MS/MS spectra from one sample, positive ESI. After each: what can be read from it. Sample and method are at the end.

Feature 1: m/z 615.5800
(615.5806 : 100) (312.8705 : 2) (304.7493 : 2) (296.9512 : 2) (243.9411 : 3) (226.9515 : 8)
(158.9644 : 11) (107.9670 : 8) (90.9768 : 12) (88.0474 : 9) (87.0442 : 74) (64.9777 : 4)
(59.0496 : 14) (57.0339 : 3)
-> Likely inorganic or metal-containing ion. A better scan would help confirm this. Observed at 7.6 min.

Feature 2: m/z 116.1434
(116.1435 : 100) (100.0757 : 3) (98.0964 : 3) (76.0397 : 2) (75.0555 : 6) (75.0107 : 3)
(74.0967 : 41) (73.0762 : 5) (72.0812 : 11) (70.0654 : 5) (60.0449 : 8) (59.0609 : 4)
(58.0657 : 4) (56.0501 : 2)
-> Best ion formula, uncertain: C7H18N+. Likely class: Organonitrogen compounds. Observed at 7.6 min.
Annotated peaks: 58.0657 C3H8N+ (C4H10 lost) | 72.0812 C4H10N+ (C3H8 lost) | 74.0967 C4H12N+ (C3H6 lost) | 116.1435 C7H18N+ precursor

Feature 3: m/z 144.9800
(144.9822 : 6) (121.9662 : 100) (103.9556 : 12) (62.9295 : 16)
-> Likely inorganic or metal-containing ion. A better scan would help confirm this. Observed at 7.6 min.

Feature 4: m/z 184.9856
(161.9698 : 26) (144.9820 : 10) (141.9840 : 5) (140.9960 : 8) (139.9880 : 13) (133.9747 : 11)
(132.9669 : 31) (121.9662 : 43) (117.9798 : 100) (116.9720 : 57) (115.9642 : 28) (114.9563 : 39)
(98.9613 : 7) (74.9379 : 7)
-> Likely inorganic or metal-containing ion. Observed at 7.6 min.

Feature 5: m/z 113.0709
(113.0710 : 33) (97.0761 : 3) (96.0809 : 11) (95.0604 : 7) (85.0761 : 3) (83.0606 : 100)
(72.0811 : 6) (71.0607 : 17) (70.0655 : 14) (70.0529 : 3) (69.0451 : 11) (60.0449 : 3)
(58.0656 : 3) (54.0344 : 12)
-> Likely formula C5H8N2O ([M+H]+, ion C5H9N2O+). Observed at 7.6 min.
Annotated peaks: 54.0344 C3H4N+ (C2H5NO lost) | 69.0451 C3H5N2+ (C2H4O lost) | 70.0655 C4H8N+ (HNCO lost) | 71.0607 C3H7N2+ (C2H2O lost) | 83.0606 C4H7N2+ (CH2O lost) | 95.0604 C5H7N2+ (H2O lost) | 113.0710 C5H9N2O+ precursor

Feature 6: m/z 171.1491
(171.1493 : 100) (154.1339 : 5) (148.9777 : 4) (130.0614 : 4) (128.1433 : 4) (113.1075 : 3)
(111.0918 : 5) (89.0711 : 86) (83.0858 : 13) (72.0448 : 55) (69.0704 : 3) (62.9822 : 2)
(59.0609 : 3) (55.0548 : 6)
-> Likely formula C9H18N2O ([M+H]+, ion C9H19N2O+). Observed at 7.6 min.
Annotated peaks: 55.0548 C4H7+ | 72.0448 C3H6NO+ (C6H13N lost) | 83.0858 C6H11+ (C3H8N2O lost) | 89.0711 C3H9N2O+ (C6H10 lost) | 111.0918 C6H11N2+ (C3H8O lost) | 128.1433 C8H18N+ (HNCO lost) | 171.1493 C9H19N2O+ precursor
Candidates for C9H18N2O [M+H]+, with the chance of each: 3-Cyclohexyl-1,1-dimethylurea, CN(C)C(=O)NC1CCCCC1 (28%) | none of these (72%)

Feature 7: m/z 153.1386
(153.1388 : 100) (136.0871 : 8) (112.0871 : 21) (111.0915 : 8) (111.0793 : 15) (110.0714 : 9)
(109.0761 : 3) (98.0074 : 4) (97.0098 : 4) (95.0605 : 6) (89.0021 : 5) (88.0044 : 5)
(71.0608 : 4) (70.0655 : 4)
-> Ion formula C9H17N2+; adduct and structure open. A better scan would help confirm this. Observed at 7.6 min.

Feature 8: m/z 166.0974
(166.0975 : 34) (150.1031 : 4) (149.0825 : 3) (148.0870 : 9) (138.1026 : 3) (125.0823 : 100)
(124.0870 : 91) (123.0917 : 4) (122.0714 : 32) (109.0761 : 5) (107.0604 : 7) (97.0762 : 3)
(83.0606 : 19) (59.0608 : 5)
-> Likely formula C8H11N3O ([M+H]+, ion C8H12N3O+). Observed at 7.6 min.
Annotated peaks: 59.0608 C2H7N2+ | 83.0606 C4H7N2+ (C4H5NO lost) | 107.0604 C6H7N2+ (C2H5NO lost) | 109.0761 C6H9N2+ (C2H3NO lost) | 122.0714 C6H8N3+ (C2H4O lost) | 124.0870 C6H10N3+ (C2H2O lost) | 148.0870 C8H10N3+ (H2O lost) | 166.0975 C8H12N3O+ precursor
Candidates for C8H11N3O [M+H]+, with the chance of each: N-(2,5-dimethylpyrimidin-4-yl)acetamide, CC(=O)Nc1nc(C)ncc1C (in silico) (9%) | CC(=O)Nc1cnc(C)nc1C (in silico) (4%) | CC(=O)Nc1nc(C)cnc1C (in silico) (4%) | none of these (83%)

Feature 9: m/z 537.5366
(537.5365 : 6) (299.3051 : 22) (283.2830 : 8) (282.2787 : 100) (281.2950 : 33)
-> Tentatively N-[2-(hexadecanoylamino)ethyl]hexadecanamide, CCCCCCCCCCCCCCCC(=O)NCCNC(=O)CCCCCCCCCCCCCCC or a related isomer (C34H68N2O2, [M+H]+). Likely class: Fatty Acyls. Observed at 7.6 min.
Annotated peaks: 281.2950 C18H37N2+ | 282.2787 C18H36NO+ | 299.3051 C18H39N2O+ | 537.5365 C34H69N2O2+ precursor
Candidates for C34H68N2O2 [M+H]+, with the chance of each: N-[2-(hexadecanoylamino)ethyl]hexadecanamide, CCCCCCCCCCCCCCCC(=O)NCCNC(=O)CCCCCCCCCCCCCCC (68%) | none of these (32%)

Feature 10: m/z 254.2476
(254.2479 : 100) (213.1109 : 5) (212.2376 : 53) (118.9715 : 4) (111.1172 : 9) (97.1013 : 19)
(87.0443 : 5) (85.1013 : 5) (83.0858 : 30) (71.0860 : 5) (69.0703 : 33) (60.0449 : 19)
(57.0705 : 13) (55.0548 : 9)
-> Likely formula C16H31NO ([M+H]+, ion C16H32NO+). Observed at 7.6 min.
Annotated peaks: 55.0548 C4H7+ | 57.0705 C4H9+ | 60.0449 C2H6NO+ | 69.0703 C5H9+ | 71.0860 C5H11+ | 83.0858 C6H11+ | 85.1013 C6H13+ | 97.1013 C7H13+ | 111.1172 C8H15+ | 212.2376 C14H30N+ (C2H2O lost) | 254.2479 C16H32NO+ precursor

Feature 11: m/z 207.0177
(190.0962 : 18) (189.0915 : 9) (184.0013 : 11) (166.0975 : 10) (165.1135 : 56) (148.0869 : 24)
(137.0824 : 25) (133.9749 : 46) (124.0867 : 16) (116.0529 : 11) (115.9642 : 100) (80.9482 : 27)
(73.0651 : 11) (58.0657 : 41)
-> Likely inorganic or metal-containing ion. A better scan would help confirm this. Observed at 7.7 min.

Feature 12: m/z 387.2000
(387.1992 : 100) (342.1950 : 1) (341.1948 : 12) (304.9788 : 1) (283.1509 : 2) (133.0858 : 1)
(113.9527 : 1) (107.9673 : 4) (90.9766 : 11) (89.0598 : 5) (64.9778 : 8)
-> Losses from the precursor: CH2O2 to 341.1948. By mass alone: 89.0598 C4H9O2+. Commonly read as 89.0598 (polyethylene glycol unit), though other structures fit. Observed at 7.7 min.

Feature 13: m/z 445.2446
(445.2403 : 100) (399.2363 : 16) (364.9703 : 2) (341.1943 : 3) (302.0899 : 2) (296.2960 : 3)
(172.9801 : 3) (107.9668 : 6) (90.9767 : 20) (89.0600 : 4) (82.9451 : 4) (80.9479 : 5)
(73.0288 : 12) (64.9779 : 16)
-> By mass alone: 89.0600 C4H9O2+, 73.0288 C3H5O2+. Commonly read as 89.0600 (polyethylene glycol unit), though other structures fit. Observed at 7.7 min.

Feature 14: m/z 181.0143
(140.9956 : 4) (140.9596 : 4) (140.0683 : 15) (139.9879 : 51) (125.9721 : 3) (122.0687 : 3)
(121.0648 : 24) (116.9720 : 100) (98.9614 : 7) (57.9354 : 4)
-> Likely inorganic or metal-containing ion. Observed at 7.7 min.

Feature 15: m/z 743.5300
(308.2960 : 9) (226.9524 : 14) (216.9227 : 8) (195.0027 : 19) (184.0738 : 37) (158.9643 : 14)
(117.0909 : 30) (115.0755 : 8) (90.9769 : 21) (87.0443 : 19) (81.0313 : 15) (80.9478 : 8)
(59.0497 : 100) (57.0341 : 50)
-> By mass alone: 87.0443 C4H7O2+, 59.0497 C3H7O+, 57.0341 C3H5O+. Observed at 7.7 min.

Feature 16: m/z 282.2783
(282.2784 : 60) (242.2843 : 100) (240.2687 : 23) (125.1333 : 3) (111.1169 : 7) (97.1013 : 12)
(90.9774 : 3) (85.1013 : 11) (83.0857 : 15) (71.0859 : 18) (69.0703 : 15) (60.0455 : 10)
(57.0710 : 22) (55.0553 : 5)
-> Best ion formula, uncertain: C18H36NO+. Observed at 7.7 min.
Annotated peaks: 60.0455 C2H6NO+ | 69.0703 C5H9+ | 71.0859 C5H11+ | 83.0857 C6H11+ | 85.1013 C6H13+ | 97.1013 C7H13+ | 111.1169 C8H15+ | 240.2687 C16H34N+ (C2H2O lost) | 282.2784 C18H36NO+ precursor
Candidates for C18H37NO2 [M+H-H2O]+, with the chance of each: N-[(2S,3R)-3-hydroxyhexadecan-2-yl]acetamide, CCCCCCCCCCCCCC(O)C(C)NC(C)=O (13%) | N-(16-hydroxyhexadecyl)acetamide, CC(=O)NCCCCCCCCCCCCCCCCO (5%) | N-(1-hydroxyhexadecan-2-yl)acetamide, CCCCCCCCCCCCCCC(CO)NC(C)=O (3%) | none of these (79%)

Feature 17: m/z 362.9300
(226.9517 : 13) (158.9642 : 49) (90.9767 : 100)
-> Probably not a sample metabolite as such: salt cluster ion, C2H9O10SNa6+. Observed at 7.7 min.

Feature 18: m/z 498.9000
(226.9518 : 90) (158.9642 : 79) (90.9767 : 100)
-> Probably not a sample metabolite as such: salt cluster ion, C7H3O10F6Na6+. Observed at 7.7 min.

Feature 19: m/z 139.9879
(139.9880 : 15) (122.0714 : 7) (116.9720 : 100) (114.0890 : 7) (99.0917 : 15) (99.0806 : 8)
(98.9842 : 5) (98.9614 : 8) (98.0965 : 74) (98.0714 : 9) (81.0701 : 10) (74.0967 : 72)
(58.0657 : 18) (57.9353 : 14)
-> Probably not a sample metabolite as such: nickel adduct ion, NiC4H6N2+. Observed at 7.7 min.

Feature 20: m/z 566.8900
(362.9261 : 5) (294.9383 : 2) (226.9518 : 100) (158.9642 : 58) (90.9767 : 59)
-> Likely inorganic or metal-containing ion. Observed at 7.7 min.

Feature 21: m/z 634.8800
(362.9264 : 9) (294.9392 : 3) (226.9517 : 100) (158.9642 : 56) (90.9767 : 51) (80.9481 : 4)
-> Likely inorganic or metal-containing ion. Observed at 7.7 min.

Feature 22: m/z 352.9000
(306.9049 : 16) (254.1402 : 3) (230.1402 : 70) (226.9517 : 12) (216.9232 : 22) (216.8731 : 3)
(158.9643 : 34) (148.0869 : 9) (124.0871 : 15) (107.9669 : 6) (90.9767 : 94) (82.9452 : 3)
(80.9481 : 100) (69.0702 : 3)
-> Likely inorganic or metal-containing ion. A better scan would help confirm this. Observed at 7.7 min.

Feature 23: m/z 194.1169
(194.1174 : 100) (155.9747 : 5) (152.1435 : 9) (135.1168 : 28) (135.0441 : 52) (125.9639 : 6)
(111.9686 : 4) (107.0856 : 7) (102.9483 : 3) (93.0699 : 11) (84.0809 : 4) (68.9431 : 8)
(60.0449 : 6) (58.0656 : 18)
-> Likely formula C11H15NO2 ([M+H]+, ion C11H16NO2+). A better scan would help confirm this. Observed at 7.7 min.
Annotated peaks: 58.0656 C3H8N+ | 60.0449 C2H6NO+ | 84.0809 C5H10N+ | 93.0699 C7H9+ | 107.0856 C8H11+ (C3H5NO2 lost) | 135.0441 C8H7O2+ (C3H9N lost) | 135.1168 C10H15+ (CHNO2 lost) | 194.1174 C11H16NO2+ precursor

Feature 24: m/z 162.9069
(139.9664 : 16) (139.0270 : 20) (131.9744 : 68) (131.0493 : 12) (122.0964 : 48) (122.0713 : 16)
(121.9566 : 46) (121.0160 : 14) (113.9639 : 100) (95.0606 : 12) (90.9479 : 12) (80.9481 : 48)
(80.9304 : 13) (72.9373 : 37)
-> Likely inorganic or metal-containing ion. Observed at 7.7 min.

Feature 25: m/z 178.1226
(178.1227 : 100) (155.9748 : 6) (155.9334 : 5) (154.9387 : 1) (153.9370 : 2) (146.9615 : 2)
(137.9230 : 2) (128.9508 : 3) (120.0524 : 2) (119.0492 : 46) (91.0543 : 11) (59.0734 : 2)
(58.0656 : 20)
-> Tentatively trimethyl(phenacyl)azanium, C[N+](C)(C)CC(=O)c1ccccc1 (C11H16NO, [M]+). A better scan would help confirm this. Observed at 7.7 min.
Annotated peaks: 58.0656 C3H8N+ | 91.0543 C7H7+ (C4H9NO lost) | 119.0492 C8H7O+ (C3H9N lost) | 178.1227 C11H16NO+ precursor
Candidates for C11H16NO [M]+, with the chance of each: trimethyl(phenacyl)azanium, C[N+](C)(C)CC(=O)c1ccccc1 (67%) | none of these (33%)

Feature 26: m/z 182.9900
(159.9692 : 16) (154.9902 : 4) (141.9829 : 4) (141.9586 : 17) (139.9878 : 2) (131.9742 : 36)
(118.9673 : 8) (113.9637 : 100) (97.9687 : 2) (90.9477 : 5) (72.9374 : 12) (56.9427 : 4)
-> Likely inorganic or metal-containing ion. Observed at 7.7 min.

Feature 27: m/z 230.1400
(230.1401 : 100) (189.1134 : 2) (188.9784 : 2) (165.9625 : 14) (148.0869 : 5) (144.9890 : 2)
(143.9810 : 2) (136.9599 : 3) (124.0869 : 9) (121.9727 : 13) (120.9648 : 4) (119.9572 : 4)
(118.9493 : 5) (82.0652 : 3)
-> Best ion formula, uncertain: C12H16N5+. The call may need more than this one scan. Observed at 7.7 min.

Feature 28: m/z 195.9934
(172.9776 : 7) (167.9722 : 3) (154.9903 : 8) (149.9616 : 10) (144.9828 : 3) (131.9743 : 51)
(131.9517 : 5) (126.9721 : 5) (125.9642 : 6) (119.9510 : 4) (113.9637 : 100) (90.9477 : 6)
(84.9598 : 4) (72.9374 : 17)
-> Likely inorganic or metal-containing ion. Observed at 7.7 min.

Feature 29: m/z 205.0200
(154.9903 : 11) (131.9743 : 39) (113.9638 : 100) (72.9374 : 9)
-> Likely inorganic or metal-containing ion. Observed at 7.7 min.

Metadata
Species: Homo sapiens
MS platform: Q Exactive
Preparation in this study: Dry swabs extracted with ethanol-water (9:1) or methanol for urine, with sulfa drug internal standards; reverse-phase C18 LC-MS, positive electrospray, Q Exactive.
Sample: run type: standard; method: C18 positive ESI, Q Exactive; material: standard mix of compounds
Project: Amerindians UrbanizationGradient
Repository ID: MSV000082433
